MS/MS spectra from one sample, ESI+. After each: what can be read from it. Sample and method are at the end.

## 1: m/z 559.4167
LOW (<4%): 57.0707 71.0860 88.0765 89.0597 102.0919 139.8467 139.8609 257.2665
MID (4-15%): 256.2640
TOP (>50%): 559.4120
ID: Fragments with one fitting formula: 102.0919 C5H12NO+, 89.0597 C4H9O2+, 88.0765 C4H10NO+, 71.0860 C5H11+, 57.0707 C4H9+.

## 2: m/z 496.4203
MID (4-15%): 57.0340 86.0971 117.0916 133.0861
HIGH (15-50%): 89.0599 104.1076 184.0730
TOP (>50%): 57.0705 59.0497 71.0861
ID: Fragments with one fitting formula: 133.0861 C6H13O3+, 117.0916 C6H13O2+, 104.1076 C5H14NO+, 89.0599 C4H9O2+, 86.0971 C5H12N+, 71.0861 C5H11+, 59.0497 C3H7O+, 57.0705 C4H9+. Possible markers: 104.1076 (choline), 89.0599 (polyethylene glycol unit).

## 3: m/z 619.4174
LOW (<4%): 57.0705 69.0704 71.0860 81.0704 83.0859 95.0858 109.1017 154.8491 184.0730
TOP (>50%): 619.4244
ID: Fragments with one fitting formula: 109.1017 C8H13+, 95.0858 C7H11+, 83.0859 C6H11+, 81.0704 C6H9+, 71.0860 C5H11+, 69.0704 C5H9+, 57.0705 C4H9+.

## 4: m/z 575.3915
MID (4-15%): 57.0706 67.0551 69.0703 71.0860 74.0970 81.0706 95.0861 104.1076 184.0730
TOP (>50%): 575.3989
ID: Fragments with one fitting formula: 104.1076 C5H14NO+, 95.0861 C7H11+, 81.0706 C6H9+, 74.0970 C4H12N+, 71.0860 C5H11+, 69.0703 C5H9+, 57.0706 C4H9+. Possible markers: 104.1076 (choline).

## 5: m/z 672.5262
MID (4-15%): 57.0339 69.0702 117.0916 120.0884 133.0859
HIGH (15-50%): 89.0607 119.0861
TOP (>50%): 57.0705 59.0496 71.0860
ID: Likely formula C34H70O11 ([M+NH4]+, ion C34H74NO11+). Class: Organooxygen compounds. (p = 0.89).
Possible structures for C34H70O11 [M+NH4]+ (probability): 0.13 CCCCCCCCOCC(C)OCC(C)OCC(C)OCC(C)OCC(C)OCC(C)OCCOCCOCCOCCO (in silico); 0.87 other

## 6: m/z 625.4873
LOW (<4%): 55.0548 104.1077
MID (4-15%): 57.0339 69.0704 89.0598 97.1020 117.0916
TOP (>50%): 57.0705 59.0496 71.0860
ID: Tentative composition C33H69O10+. (p = 0.76).

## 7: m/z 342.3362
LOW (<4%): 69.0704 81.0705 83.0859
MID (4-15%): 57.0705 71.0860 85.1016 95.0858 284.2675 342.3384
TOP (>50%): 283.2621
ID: Main product ions: 95.0858 C7H11+, 85.1016 C6H13+, 71.0860 C5H11+, 57.0705 C4H9+. The ion is C21H44NO2+.

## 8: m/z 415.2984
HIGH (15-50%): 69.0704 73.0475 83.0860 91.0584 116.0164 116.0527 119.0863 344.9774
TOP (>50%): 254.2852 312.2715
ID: Fragments with one fitting formula: 119.0863 C9H11+, 83.0860 C6H11+, 69.0704 C5H9+.

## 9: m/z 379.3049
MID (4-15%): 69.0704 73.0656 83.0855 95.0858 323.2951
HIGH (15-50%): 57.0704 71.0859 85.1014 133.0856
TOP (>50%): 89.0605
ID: Peaks explained: 89.0605 C4H9O2+, 85.1014 C6H13+, 71.0859 C5H11+, 57.0704 C4H9+. [M+H]+ of C20H42O6; a weak lead is 2-[2-[2-[2-(2-decoxyethoxy)ethoxy]ethoxy]ethoxy]ethanol, CCCCCCCCCCOCCOCCOCCOCCOCCO or something close to it. Class: Organooxygen compounds. (p = 0.61).
Possible structures for C20H42O6 [M+H]+ (probability): 0.61 2-[2-[2-[2-(2-decoxyethoxy)ethoxy]ethoxy]ethoxy]ethanol, CCCCCCCCCCOCCOCCOCCOCCOCCO; 0.03 CCCCCCC(C)CCOCCOCCOCCOCCOCCO; 0.36 other

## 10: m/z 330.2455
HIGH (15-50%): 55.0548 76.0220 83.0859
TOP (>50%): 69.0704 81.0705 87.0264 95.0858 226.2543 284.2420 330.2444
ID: Precursor loses CH2O2 to 284.2420. Fragments with one fitting formula: 95.0858 C7H11+, 83.0859 C6H11+, 81.0705 C6H9+, 69.0704 C5H9+, 55.0548 C4H7+. Candidate ion formulas, none certain: C18H36NO2S+ (score 0.82, explains 93%). Top candidate: [M+H]+ of C18H35NO2S.

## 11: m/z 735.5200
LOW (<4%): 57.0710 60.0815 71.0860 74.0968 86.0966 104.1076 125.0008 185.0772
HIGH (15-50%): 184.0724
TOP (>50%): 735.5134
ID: Fragments with one fitting formula: 104.1076 C5H14NO+, 86.0966 C5H12N+, 74.0968 C4H12N+, 71.0860 C5H11+, 60.0815 C3H10N+.

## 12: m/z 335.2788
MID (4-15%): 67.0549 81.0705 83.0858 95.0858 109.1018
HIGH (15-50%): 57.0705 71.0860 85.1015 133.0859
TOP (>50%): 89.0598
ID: [M+H]+ of C18H38O5; a weak lead is 2-[2-[2-(2-decoxyethoxy)ethoxy]ethoxy]ethanol, CCCCCCCCCCOCCOCCOCCOCCO or something close to it. Class: Organooxygen compounds. (p = 0.67).
Possible structures for C18H38O5 [M+H]+ (probability): 0.67 2-[2-[2-(2-decoxyethoxy)ethoxy]ethoxy]ethanol, CCCCCCCCCCOCCOCCOCCOCCO; 0.33 other

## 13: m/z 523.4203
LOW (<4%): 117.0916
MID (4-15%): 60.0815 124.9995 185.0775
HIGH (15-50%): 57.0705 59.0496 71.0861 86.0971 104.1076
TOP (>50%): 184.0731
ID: Fragments with one fitting formula: 104.1076 C5H14NO+, 86.0971 C5H12N+, 71.0861 C5H11+, 59.0496 C3H7O+, 57.0705 C4H9+. Possible markers: 104.1076 (choline).

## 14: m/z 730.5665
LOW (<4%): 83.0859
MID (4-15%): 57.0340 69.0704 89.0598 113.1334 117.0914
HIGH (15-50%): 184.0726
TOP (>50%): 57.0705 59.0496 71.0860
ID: Likely formula C37H76O12 ([M+NH4]+, ion C37H80NO12+). Class: Organooxygen compounds. (p = 0.83).
Possible structures for C37H76O12 [M+NH4]+ (probability): 0.13 CCCCCCCCOCC(C)OCC(C)OCC(C)OCC(C)OCC(C)OCC(C)OCC(C)OCCOCCOCCOCCO (in silico); 0.87 other

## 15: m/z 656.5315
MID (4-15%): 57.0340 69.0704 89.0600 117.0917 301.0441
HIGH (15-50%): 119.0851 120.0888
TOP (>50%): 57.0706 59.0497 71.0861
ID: Fragments: 119.0851 C9H11+, 117.0917 C6H13O2+, 71.0861 C5H11+, 69.0704 C5H9+, 59.0497 C3H7O+, 57.0706 C4H9+. Likely formula C34H70O10 ([M+NH4]+, ion C34H74NO10+). Class: Organooxygen compounds. (p = 0.79).

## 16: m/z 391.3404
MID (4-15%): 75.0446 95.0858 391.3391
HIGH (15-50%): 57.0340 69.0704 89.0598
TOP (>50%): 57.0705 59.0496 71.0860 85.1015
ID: Likely formula C22H46O5 ([M+H]+, ion C22H47O5+). Class: Organooxygen compounds. This scan alone may not settle the call. (p = 0.83).
Possible structures for C22H46O5 [M+H]+ (probability): 0.43 CCCCCCCCCCOCC(C)OCC(C)OCC(C)OCC(C)O; 0.09 2-[2-[2-(2-decoxypropoxy)propoxy]propoxy]propan-1-ol, CCCCCCCCCCOC(C)COC(C)COC(C)COC(C)CO; 0.48 other

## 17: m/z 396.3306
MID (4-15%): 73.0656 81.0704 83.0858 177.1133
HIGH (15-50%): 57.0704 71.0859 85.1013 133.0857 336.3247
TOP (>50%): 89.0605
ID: [M+NH4]+ of C20H42O6; a weak lead is 2-[2-[2-[2-(2-decoxyethoxy)ethoxy]ethoxy]ethoxy]ethanol, CCCCCCCCCCOCCOCCOCCOCCOCCO or something close to it. Class: Organooxygen compounds. (p = 0.51).
Possible structures for C20H42O6 [M+NH4]+ (probability): 0.34 2-[2-[2-[2-(2-decoxyethoxy)ethoxy]ethoxy]ethoxy]ethanol, CCCCCCCCCCOCCOCCOCCOCCOCCO; 0.66 other

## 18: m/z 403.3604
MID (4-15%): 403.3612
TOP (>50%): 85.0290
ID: Fragments with one fitting formula: 85.0290 C4H5O2+. Candidate ion formulas, none certain: C24H51O2S+ (score 0.14, explains 81%).

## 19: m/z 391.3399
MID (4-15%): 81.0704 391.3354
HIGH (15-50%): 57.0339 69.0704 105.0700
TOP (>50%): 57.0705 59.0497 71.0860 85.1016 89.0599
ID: Likely formula C22H46O5 ([M+H]+, ion C22H47O5+). Class: Organooxygen compounds. This scan alone may not settle the call. (p = 0.84).
Possible structures for C22H46O5 [M+H]+ (probability): 0.43 CCCCCCCCCCOCC(C)OCC(C)OCC(C)OCC(C)O; 0.09 2-[2-[2-(2-decoxypropoxy)propoxy]propoxy]propan-1-ol, CCCCCCCCCCOC(C)COC(C)COC(C)COC(C)CO; 0.48 other

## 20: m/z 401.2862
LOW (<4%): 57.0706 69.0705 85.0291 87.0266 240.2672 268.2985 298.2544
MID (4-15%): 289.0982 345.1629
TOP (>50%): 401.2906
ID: The ion is C20H42NaO6+. Another ion of the same compound would help confirm this.

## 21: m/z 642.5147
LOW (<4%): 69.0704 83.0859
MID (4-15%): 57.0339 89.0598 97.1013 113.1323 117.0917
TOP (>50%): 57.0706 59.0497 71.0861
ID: Likely formula C33H68O10 ([M+NH4]+, ion C33H72NO10+). Class: Organooxygen compounds. (p = 0.90).
Possible structures for C33H68O10 [M+NH4]+ (probability): 0.15 CCCCCCCCOCC(C)OCC(C)OCC(C)OCC(C)OCC(C)OCC(C)OCC(C)OCCOCCO (in silico); 0.85 other

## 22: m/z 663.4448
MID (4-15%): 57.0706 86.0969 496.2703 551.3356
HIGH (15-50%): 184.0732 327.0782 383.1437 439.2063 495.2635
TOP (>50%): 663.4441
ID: Fragments with one fitting formula: 86.0969 C5H12N+, 57.0706 C4H9+.

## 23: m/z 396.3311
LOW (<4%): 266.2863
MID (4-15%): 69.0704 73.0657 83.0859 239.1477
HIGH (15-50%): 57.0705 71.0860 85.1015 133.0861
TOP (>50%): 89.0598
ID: [M+NH4]+ of C20H42O6; a weak lead is 2-[2-[2-[2-(2-decoxyethoxy)ethoxy]ethoxy]ethoxy]ethanol, CCCCCCCCCCOCCOCCOCCOCCOCCO or something close to it. Class: Organooxygen compounds. (p = 0.52).
Possible structures for C20H42O6 [M+NH4]+ (probability): 0.34 2-[2-[2-[2-(2-decoxyethoxy)ethoxy]ethoxy]ethoxy]ethanol, CCCCCCCCCCOCCOCCOCCOCCOCCO; 0.66 other

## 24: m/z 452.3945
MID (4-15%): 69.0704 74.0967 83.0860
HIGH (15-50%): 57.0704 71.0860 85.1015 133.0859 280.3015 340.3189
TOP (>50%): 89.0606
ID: Fragment formulas: 71.0860 C5H11+, 57.0704 C4H9+. [M+NH4]+ of C24H50O6; a weak lead is CCCCCCCCCCCCCCOCCOCCOCCOCCOCCO or something close to it. Class: Organooxygen compounds. (p = 0.51).
Possible structures for C24H50O6 [M+NH4]+ (probability): 0.51 CCCCCCCCCCCCCCOCCOCCOCCOCCOCCO; 0.49 other

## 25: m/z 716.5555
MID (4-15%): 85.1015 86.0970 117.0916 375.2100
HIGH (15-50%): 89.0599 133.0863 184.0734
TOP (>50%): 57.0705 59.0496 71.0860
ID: Fragments with one fitting formula: 133.0863 C6H13O3+, 117.0916 C6H13O2+, 89.0599 C4H9O2+, 86.0970 C5H12N+, 85.1015 C6H13+, 71.0860 C5H11+, 59.0496 C3H7O+, 57.0705 C4H9+. Possible markers: 133.0863 (polyethylene glycol unit), 89.0599 (polyethylene glycol unit).

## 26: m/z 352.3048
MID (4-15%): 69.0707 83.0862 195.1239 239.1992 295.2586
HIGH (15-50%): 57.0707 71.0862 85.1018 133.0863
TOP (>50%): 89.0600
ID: Fragments: 195.1239 C8H19O5+, 85.1018 C6H13+, 71.0862 C5H11+, 57.0707 C4H9+. [M+NH4]+ of C18H38O5; a weak lead is 2-[2-[2-(2-decoxyethoxy)ethoxy]ethoxy]ethanol, CCCCCCCCCCOCCOCCOCCOCCO or something close to it. Class: Organooxygen compounds. (p = 0.56).
Possible structures for C18H38O5 [M+NH4]+ (probability): 0.56 2-[2-[2-(2-decoxyethoxy)ethoxy]ethoxy]ethanol, CCCCCCCCCCOCCOCCOCCOCCO; 0.08 2-[2-[2-[2-(8-methylnonoxy)ethoxy]ethoxy]ethoxy]ethanol, CC(C)CCCCCCCOCCOCCOCCOCCO; 0.36 other

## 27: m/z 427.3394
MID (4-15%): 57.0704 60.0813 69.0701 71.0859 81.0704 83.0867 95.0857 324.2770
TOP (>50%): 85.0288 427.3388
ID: Fragments with one fitting formula: 95.0857 C7H11+, 85.0288 C4H5O2+, 81.0704 C6H9+, 71.0859 C5H11+, 69.0701 C5H9+, 60.0813 C3H10N+, 57.0704 C4H9+. Possible markers: 85.0288 (the acylcarnitine marker).

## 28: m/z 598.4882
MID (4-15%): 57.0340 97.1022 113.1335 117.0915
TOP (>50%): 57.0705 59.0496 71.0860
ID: Fragments: 117.0915 C6H13O2+, 71.0860 C5H11+, 59.0496 C3H7O+, 57.0705 C4H9+. Likely formula C31H64O9 ([M+NH4]+, ion C31H68NO9+). Class: Organooxygen compounds. (p = 0.89).

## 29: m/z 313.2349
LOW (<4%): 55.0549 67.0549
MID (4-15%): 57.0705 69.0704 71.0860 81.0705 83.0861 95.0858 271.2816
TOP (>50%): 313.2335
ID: Fragments with one fitting formula: 95.0858 C7H11+, 83.0861 C6H11+, 81.0705 C6H9+, 71.0860 C5H11+, 69.0704 C5H9+, 67.0549 C5H7+, 57.0705 C4H9+, 55.0549 C4H7+.

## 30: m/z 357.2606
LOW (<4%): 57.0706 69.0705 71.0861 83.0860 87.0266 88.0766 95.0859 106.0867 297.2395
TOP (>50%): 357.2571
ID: Fragments with one fitting formula: 106.0867 C4H12NO2+, 95.0859 C7H11+, 88.0766 C4H10NO+, 83.0860 C6H11+, 71.0861 C5H11+, 69.0705 C5H9+, 57.0706 C4H9+.

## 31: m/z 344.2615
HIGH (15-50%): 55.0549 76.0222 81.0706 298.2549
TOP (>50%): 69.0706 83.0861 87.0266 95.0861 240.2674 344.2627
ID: Fragments: 95.0861 C7H11+, 87.0266 C4H7S+, 83.0861 C6H11+, 81.0706 C6H9+, 69.0706 C5H9+, 55.0549 C4H7+. Likely formula C19H37NO2S ([M+H]+, ion C19H38NO2S+). Class: Carboxylic acids and derivatives. (p = 0.98).
Possible structures for C19H37NO2S [M+H]+ (probability): 0.21 CCCCCCCCCCCCCCCC1NC(C(=O)O)CS1 (in silico); 0.79 other

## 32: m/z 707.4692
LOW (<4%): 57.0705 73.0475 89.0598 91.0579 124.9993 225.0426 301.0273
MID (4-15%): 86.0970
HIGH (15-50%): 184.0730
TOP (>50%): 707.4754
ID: Fragments with one fitting formula: 89.0598 C4H9O2+, 86.0970 C5H12N+, 57.0705 C4H9+. Possible markers: 89.0598 (polyethylene glycol unit).

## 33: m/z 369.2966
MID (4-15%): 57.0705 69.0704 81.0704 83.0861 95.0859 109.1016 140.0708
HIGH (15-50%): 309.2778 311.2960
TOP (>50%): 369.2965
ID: Precursor loses C2H4O2 to 309.2778. Fragments with one fitting formula: 140.0708 C7H10NO2+, 109.1016 C8H13+, 95.0859 C7H11+, 83.0861 C6H11+, 81.0704 C6H9+, 69.0704 C5H9+, 57.0705 C4H9+.

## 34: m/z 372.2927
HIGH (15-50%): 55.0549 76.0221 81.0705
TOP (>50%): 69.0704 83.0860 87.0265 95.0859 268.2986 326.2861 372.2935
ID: Likely formula C21H41NO2S ([M+H]+, ion C21H42NO2S+). Class: Carboxylic acids and derivatives. (p = 0.92).
Possible structures for C21H41NO2S [M+H]+ (probability): 0.20 CCCCCCCCCCCCCCCCCC1NC(C(=O)O)CS1 (in silico); 0.80 other

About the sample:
Organism listed for the study: Rattus norvegicus
MS platform: Thermo Q Exactive HF-X Orbitrap
Preparation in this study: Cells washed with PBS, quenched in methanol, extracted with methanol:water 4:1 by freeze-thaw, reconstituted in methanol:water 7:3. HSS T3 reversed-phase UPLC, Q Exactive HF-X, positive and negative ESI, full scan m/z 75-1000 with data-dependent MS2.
Sample metadata: method: positive ion mode, reversed phase HSS T3; chromatography: Reversed phase; ACQUITY UPLC HSS T3 (100 x 2.1mm,1.8um); material: Rat H9C2 cell line
Project: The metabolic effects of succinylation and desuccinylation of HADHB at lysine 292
